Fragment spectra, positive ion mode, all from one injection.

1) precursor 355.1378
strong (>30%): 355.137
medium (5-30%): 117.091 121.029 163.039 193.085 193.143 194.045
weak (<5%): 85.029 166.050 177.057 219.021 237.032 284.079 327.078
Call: Likely calcium adduct ion: CaC15H27N2O3S+. It comes off at 1.7 min.

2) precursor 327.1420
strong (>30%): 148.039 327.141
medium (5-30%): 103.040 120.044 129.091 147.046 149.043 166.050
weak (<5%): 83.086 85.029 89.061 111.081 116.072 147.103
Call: Tentative composition C14H24NaO7+. This spectrum alone may not be enough to confirm it. It comes off at 1.7 min.

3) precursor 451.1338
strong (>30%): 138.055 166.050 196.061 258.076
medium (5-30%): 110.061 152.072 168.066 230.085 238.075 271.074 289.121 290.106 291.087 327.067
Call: Small ions: 168.066 C8H10NO3+, 138.055 C7H8NO2+. It comes off at 1.7 min.

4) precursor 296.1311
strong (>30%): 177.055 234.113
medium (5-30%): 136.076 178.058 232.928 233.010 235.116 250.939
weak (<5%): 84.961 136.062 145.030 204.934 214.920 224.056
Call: Ranked ion formulas (unconfirmed): C15H22NO3S+ 0.34. It comes off at 1.7 min.

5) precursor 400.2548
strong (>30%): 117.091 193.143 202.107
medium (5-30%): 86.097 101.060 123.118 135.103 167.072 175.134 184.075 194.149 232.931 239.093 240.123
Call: Small ions: 101.060 C5H9O2+, 86.097 C5H12N+. Ranked ion formulas (unconfirmed): C17H38NO9+ 0.43. It comes off at 1.7 min.

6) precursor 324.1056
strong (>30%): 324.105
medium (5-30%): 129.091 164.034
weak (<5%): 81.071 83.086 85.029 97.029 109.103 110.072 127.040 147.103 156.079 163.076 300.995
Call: Likely formula C13H19NO7 ([M+Na]+, ion C13H19NNaO7+). This ion alone may not settle the call. It comes off at 1.7 min.
Peaks:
- 83.086: C6H11+
- 85.029: C4H5O2+
- 129.091: C7H13O2+
- 156.079: C9H11NNa+
- 163.076: C10H11O2+
- 164.034: C8H6NO3+
- 324.105: precursor

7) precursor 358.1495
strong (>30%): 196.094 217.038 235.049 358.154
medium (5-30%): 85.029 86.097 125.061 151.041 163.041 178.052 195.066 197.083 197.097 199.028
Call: Small ions: 86.097 C5H12N+, 85.029 C4H5O2+. It comes off at 1.7 min.

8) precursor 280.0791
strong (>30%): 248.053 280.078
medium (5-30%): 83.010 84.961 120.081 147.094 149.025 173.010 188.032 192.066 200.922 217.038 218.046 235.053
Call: Tentative composition C11H15NNaO6+. A better scan would help confirm this. It comes off at 1.7 min.
Peaks:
- 83.010: C2H4NaO2+
- 120.081: C8H10N+
- 188.032: C8H7NNaO3+
- 192.066: C10H10NO3+
- 248.053: C10H11NNaO5+
- 280.078: precursor

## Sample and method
Sample origin: Zea mays
Acquired on: Q-Exactive
Preparation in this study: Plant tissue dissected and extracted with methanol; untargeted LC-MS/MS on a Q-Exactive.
Material: corn plant tissue
Treatment: untreated control
Extract: methanol
Title: Corn-Bacillus Interaction V
